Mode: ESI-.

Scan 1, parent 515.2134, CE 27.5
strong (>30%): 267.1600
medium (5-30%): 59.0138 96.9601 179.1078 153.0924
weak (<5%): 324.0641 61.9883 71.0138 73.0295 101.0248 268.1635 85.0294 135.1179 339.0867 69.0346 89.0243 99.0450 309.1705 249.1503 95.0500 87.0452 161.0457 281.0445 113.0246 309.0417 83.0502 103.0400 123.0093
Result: C24H35O12-; most likely C24H36O12 as [M-H]-. No structure assigned. Estimated probability 0.84.
Peaks:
  m/z 267.1600 C15H23O4-
  m/z 179.1078 C11H15O2-
  m/z 153.0924 C9H13O2-
  m/z 71.0138 C3H3O2-
  m/z 59.0138 C2H3O2-

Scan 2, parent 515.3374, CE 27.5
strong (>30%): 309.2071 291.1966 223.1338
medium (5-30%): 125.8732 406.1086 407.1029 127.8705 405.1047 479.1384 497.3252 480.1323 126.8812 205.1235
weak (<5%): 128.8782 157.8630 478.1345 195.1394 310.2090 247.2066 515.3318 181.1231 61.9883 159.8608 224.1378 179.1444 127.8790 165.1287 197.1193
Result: Candidate ion formulas, none certain: C31H47O6-, score 0.91. If right, neutral C31H48O6, [M-H]-. Assuming C31H47O6-: fragment formulas: 309.2071 C18H29O4-, 291.1966 C18H27O3-, 223.1338 C13H19O3-, 205.1235 C13H17O2-, 195.1394 C12H19O2-. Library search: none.

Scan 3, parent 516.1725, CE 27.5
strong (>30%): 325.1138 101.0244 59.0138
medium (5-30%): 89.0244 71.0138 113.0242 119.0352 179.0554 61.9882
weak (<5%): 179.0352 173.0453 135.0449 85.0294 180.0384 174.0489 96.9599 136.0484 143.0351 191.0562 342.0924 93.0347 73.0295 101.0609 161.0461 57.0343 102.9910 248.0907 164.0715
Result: C22H30NO13-; most likely C21H29NO11 as [M+HCOO]-. No structure assigned. Estimated probability 0.85.
Peaks:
  m/z 325.1138 C12H21O10-
  m/z 179.0554 C6H11O6-
  m/z 179.0352 C9H7O4-
  m/z 173.0453 C7H9O5-
  m/z 119.0352 C4H7O4-
  m/z 113.0242 C5H5O3-
  m/z 101.0244 C4H5O3-
  m/z 89.0244 C3H5O3-
  m/z 71.0138 C3H3O2-
  m/z 59.0138 C2H3O2-
Structure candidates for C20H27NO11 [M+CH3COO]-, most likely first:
  amygdalin, N#CC(OC1OC(COC2OC(CO)C(O)C(O)C2O)C(O)C(O)C1O)c1ccccc1 (0.17)
  not listed (0.83)

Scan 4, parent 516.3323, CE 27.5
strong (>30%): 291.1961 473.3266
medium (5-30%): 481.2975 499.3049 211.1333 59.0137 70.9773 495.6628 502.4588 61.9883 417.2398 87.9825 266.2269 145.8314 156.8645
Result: Mass differences fit HNCO to 473.3266. Candidate ion formulas, none certain: C30H46NO6-, score 0.56. Assuming C30H46NO6-: assigned ions: 481.2975 C30H41O5-, 473.3266 C29H45O5-, 291.1961 C18H27O3-, 211.1333 C12H19O3-, 59.0137 C2H3O2-. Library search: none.

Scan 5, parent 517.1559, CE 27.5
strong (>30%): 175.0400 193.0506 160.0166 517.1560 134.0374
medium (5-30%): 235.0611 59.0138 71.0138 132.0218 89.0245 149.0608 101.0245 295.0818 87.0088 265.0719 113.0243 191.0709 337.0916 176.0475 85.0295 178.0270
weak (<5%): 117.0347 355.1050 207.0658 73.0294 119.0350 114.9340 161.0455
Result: Tentatively COc1cc(C=CC(=O)OCC2OC(CO)(OC3OC(CO)C(O)C(O)C3O)C(O)C2O)ccc1O or a related isomer (C22H30O14, [M-H]-). Estimated probability 0.52.
Peaks:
  m/z 517.1560 C22H29O14- precursor
  m/z 355.1050 C16H19O9-
  m/z 295.0818 C14H15O7-
  m/z 265.0719 C13H13O6-
  m/z 235.0611 C12H11O5-
  m/z 193.0506 C10H9O4-
  m/z 191.0709 C11H11O3-
  m/z 175.0400 C10H7O3-
  m/z 149.0608 C9H9O2-
  m/z 134.0374 C8H6O2-•
  m/z 117.0347 C8H5O-
  m/z 113.0243 C5H5O3-
  m/z 101.0245 C4H5O3-
  m/z 89.0245 C3H5O3-
  m/z 87.0088 C3H3O3-
  m/z 85.0295 C4H5O2-
  m/z 71.0138 C3H3O2-
  m/z 59.0138 C2H3O2-
Structure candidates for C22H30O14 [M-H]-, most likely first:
  Arillatose B, COc1cc(C=CC(=O)OCC2OC(OC3(CO)OC(CO)C(O)C3O)C(O)C(O)C2O)ccc1O (0.16)
  COc1cc(C=CC(=O)OCC2OC(CO)(OC3OC(CO)C(O)C(O)C3O)C(O)C2O)ccc1O (0.07)
  not listed (0.77)

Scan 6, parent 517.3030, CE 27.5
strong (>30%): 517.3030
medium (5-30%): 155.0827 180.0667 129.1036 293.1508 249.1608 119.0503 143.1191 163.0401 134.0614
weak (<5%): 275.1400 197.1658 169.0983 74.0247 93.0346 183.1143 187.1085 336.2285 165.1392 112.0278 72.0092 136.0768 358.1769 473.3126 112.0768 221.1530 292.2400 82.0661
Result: C27H41N4O6-; most likely C27H42N4O6 as [M-H]-. No structure assigned. Estimated probability 0.83.
Peaks:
  m/z 517.3030 C27H41N4O6- precursor
  m/z 473.3126 C26H41N4O4-
  m/z 358.1769 C19H24N3O4-
  m/z 293.1508 C15H21N2O4-
  m/z 292.2400 C17H30N3O-
  m/z 275.1400 C15H19N2O3-
  m/z 249.1608 C14H21N2O2-
  m/z 197.1658 C11H21N2O-
  m/z 187.1085 C8H15N2O3-
  m/z 183.1143 C9H15N2O2-
  m/z 180.0667 C9H10NO3-
  m/z 169.0983 C8H13N2O2-
  m/z 165.1392 C10H17N2-
  m/z 163.0401 C9H7O3-
  m/z 155.0827 C7H11N2O2-
  m/z 143.1191 C7H15N2O-
  m/z 136.0768 C8H10NO-
  m/z 134.0614 C8H8NO-
  m/z 129.1036 C6H13N2O-
  m/z 119.0503 C8H7O-
  m/z 112.0768 C6H10NO-
  m/z 93.0346 C6H5O-
  m/z 74.0247 C2H4NO2-
  m/z 72.0092 C2H2NO2-

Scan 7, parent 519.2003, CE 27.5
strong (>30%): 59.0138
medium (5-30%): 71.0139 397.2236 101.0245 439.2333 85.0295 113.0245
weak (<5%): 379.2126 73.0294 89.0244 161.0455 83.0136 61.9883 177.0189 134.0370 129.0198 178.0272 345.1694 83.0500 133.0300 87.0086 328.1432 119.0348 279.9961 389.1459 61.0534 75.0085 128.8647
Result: Best ion formula, uncertain: C24H36ClO10-. Estimated probability 0.51.
Peaks:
  m/z 439.2333 C23H35O8-
  m/z 397.2236 C21H33O7-
  m/z 379.2126 C21H31O6-
  m/z 113.0245 C5H5O3-
  m/z 101.0245 C4H5O3-
  m/z 85.0295 C4H5O2-
  m/z 73.0294 C3H5O2-
  m/z 71.0139 C3H3O2-
  m/z 59.0138 C2H3O2-

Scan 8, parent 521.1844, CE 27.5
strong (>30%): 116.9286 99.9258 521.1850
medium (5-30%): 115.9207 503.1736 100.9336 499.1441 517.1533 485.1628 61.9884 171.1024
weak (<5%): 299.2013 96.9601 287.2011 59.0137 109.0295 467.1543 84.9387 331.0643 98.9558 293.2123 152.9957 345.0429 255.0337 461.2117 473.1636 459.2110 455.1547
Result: Mass differences fit H2O to 503.1736, 2 H2O to 485.1628. Low-mass fragments fit 171.1024 C9H15O3-. No formula scored well. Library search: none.

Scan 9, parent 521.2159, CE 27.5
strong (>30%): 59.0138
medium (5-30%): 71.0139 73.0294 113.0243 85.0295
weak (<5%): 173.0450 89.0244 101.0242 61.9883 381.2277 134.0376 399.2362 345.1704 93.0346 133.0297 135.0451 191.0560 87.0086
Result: Best ion formula, uncertain: C24H38ClO10-. Estimated probability 0.57.
Peaks:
  m/z 173.0450 C7H9O5-
  m/z 113.0243 C5H5O3-
  m/z 89.0244 C3H5O3-
  m/z 85.0295 C4H5O2-
  m/z 73.0294 C3H5O2-
  m/z 71.0139 C3H3O2-
  m/z 59.0138 C2H3O2-

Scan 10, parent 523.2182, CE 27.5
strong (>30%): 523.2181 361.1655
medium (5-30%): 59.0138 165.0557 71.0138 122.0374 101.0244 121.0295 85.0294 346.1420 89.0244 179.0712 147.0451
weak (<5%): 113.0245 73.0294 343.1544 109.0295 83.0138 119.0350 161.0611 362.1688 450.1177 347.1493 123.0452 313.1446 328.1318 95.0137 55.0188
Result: Tentatively Secoisolariciresinol monoglucoside, COc1cc(CC(CO)C(COC2OC(CO)C(O)C(O)C2O)Cc2ccc(O)c(OC)c2)ccc1O or a related isomer (C26H36O11, [M-H]-). Estimated probability 0.57.
Peaks:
  m/z 523.2181 C26H35O11- precursor
  m/z 361.1655 C20H25O6-
  m/z 346.1420 C19H22O6-•
  m/z 179.0712 C10H11O3-
  m/z 165.0557 C9H9O3-
  m/z 147.0451 C9H7O2-
  m/z 122.0374 C7H6O2-•
  m/z 121.0295 C7H5O2-
  m/z 113.0245 C5H5O3-
  m/z 109.0295 C6H5O2-
  m/z 101.0244 C4H5O3-
  m/z 89.0244 C3H5O3-
  m/z 85.0294 C4H5O2-
  m/z 73.0294 C3H5O2-
  m/z 71.0138 C3H3O2-
  m/z 59.0138 C2H3O2-
Structure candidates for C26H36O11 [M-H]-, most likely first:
  Secoisolariciresinol monoglucoside, COc1cc(CC(CO)C(COC2OC(CO)C(O)C(O)C2O)Cc2ccc(O)c(OC)c2)ccc1O (0.57)
  not listed (0.43)

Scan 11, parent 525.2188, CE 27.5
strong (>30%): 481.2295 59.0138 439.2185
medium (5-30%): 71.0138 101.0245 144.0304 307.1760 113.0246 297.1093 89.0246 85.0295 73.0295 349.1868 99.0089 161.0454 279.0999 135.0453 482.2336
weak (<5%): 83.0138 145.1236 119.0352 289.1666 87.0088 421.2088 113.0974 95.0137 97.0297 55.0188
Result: Best ion formula, uncertain: C22H37O14-. Estimated probability 0.86.
Peaks:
  m/z 481.2295 C21H37O12-
  m/z 439.2185 C19H35O11-
  m/z 349.1868 C16H29O8-
  m/z 307.1760 C14H27O7-
  m/z 161.0454 C6H9O5-
  m/z 135.0453 C8H7O2-
  m/z 113.0246 C5H5O3-
  m/z 101.0245 C4H5O3-
  m/z 99.0089 C4H3O3-
  m/z 89.0246 C3H5O3-
  m/z 85.0295 C4H5O2-
  m/z 83.0138 C4H3O2-
  m/z 73.0295 C3H5O2-
  m/z 71.0138 C3H3O2-
  m/z 59.0138 C2H3O2-

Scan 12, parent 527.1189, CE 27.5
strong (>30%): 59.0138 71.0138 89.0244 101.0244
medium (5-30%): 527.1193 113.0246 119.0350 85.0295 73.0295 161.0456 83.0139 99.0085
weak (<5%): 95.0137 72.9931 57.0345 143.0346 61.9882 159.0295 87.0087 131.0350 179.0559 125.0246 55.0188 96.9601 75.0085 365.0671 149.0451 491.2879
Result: Best ion formula, uncertain: C26H23O12-. Estimated probability 0.59.
Peaks:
  m/z 527.1193 C26H23O12- precursor
  m/z 161.0456 C6H9O5-
  m/z 119.0350 C4H7O4-
  m/z 113.0246 C5H5O3-
  m/z 101.0244 C4H5O3-
  m/z 99.0085 C4H3O3-
  m/z 95.0137 C5H3O2-
  m/z 89.0244 C3H5O3-
  m/z 85.0295 C4H5O2-
  m/z 83.0139 C4H3O2-
  m/z 73.0295 C3H5O2-
  m/z 72.9931 C2HO3-
  m/z 71.0138 C3H3O2-
  m/z 59.0138 C2H3O2-
  m/z 57.0345 C3H5O-

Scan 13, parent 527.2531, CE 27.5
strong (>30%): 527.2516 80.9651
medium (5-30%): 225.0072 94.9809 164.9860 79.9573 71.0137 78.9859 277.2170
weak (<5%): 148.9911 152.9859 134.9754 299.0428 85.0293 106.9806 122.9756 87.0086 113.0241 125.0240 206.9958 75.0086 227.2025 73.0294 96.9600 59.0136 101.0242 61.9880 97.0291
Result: Tentatively the lipid SQMG 14:0 (C23H44O11S, [M-H]-). Estimated probability 0.52.
Peaks:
  m/z 527.2516 C23H43O11S- precursor
  m/z 277.2170 C18H29O2-
  m/z 225.0072 C6H9O7S-
  m/z 164.9860 C4H5O5S-
  m/z 152.9859 C3H5O5S-
  m/z 148.9911 C4H5O4S-
  m/z 134.9754 C3H3O4S-
  m/z 125.0240 C6H5O3-
  m/z 122.9756 C2H3O4S-
  m/z 113.0241 C5H5O3-
  m/z 106.9806 C2H3O3S-
  m/z 94.9809 CH3O3S-
  m/z 87.0086 C3H3O3-
  m/z 85.0293 C4H5O2-
  m/z 80.9651 HO3S-
  m/z 78.9859 CH3O2S-
  m/z 71.0137 C3H3O2-

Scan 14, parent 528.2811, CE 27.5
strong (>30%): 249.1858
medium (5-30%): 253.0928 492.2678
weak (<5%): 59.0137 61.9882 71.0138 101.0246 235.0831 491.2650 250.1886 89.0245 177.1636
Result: Candidate ion formulas, none certain: C26H42NO10-, score 0.87. Assuming C26H42NO10-: peaks explained: 253.0928 C9H17O8-, 249.1858 C16H25O2-, 59.0137 C2H3O2-. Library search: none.

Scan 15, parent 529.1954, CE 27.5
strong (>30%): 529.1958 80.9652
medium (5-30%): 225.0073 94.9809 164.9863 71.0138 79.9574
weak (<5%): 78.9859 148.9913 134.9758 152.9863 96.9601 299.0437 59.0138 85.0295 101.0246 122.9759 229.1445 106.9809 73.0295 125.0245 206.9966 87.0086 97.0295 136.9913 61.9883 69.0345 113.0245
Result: Candidate ion formulas, none certain: C21H37O13S-, score 0.87. If right, neutral C20H36O11S, [M+HCOO]-. Assuming C21H37O13S-: assigned ions: 299.0437 C9H15O9S-, 229.1445 C12H21O4-, 225.0073 C6H9O7S-, 206.9966 C6H7O6S-, 164.9863 C4H5O5S-, 152.9863 C3H5O5S-, 148.9913 C4H5O4S-, 134.9758 C3H3O4S-, 125.0245 C6H5O3-, 122.9759 C2H3O4S-, 106.9809 C2H3O3S-, 101.0246 C4H5O3-, 96.9601 HO4S-, 94.9809 CH3O3S-, 85.0295 C4H5O2-, 80.9652 HO3S-, 78.9859 CH3O2S-, 73.0295 C3H5O2-, 71.0138 C3H3O2-, 59.0138 C2H3O2-. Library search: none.

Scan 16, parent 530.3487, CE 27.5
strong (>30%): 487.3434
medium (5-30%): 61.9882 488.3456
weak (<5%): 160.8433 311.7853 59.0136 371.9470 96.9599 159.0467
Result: C31H48NO6-; most likely C31H49NO6 as [M-H]-. No structure assigned. Estimated probability 0.81.
Peaks:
  m/z 487.3434 C30H47O5-

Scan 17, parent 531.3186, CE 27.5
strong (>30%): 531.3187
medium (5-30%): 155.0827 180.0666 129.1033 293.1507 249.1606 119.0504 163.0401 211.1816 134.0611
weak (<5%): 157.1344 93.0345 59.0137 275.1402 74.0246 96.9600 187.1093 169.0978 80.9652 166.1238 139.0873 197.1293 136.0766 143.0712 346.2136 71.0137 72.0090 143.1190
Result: Low-mass fragments fit 166.1238 C10H16NO-, 157.1344 C8H17N2O-, 155.0827 C7H11N2O2-, 129.1033 C6H13N2O-, 93.0345 C6H5O-, 74.0246 C2H4NO2-, 59.0137 C2H3O2-. Candidate ion formulas, none certain: C28H43N4O6-, score 0.46. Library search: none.

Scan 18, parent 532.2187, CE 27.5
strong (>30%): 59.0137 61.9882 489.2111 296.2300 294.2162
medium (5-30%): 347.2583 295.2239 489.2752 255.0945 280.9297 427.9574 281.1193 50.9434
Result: Best ion formula, uncertain: C27H34NO10-.

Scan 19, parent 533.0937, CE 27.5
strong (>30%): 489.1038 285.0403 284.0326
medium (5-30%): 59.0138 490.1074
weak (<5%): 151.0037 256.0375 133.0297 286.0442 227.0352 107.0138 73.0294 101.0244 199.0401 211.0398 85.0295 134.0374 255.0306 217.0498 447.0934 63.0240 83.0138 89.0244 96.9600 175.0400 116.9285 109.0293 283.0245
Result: Tentatively UNII-Y21Y84KXUM, O=C(O)CC(=O)OCC1OC(Oc2c(-c3ccc(O)cc3)oc3cc(O)cc(O)c3c2=O)C(O)C(O)C1O or a related isomer (C24H22O14, [M-H]-). Class: Flavonoids. Estimated probability 0.52.
Peaks:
  m/z 489.1038 C23H21O12-
  m/z 285.0403 C15H9O6-
  m/z 284.0326 C15H8O6-•
  m/z 133.0297 C8H5O2-
  m/z 59.0138 C2H3O2-
Structure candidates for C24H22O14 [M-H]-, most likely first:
  UNII-Y21Y84KXUM, O=C(O)CC(=O)OCC1OC(Oc2c(-c3ccc(O)cc3)oc3cc(O)cc(O)c3c2=O)C(O)C(O)C1O (0.35)
  O=C(O)CC(=O)OC1C(CO)OC(Oc2c(-c3ccc(O)cc3)oc3cc(O)cc(O)c3c2=O)C(O)C1O (0.08)
  O=C(O)CC(=O)OC1C(O)C(CO)OC(Oc2c(-c3ccc(O)cc3)oc3cc(O)cc(O)c3c2=O)C1O (0.07)
  not listed (0.50)

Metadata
Species named by the depositors: Rostellularia procumbens
Instrument: Q Exactive
Study: Reference metabolome of Rostellularia procumbens, several tissues, redundant spectra removed
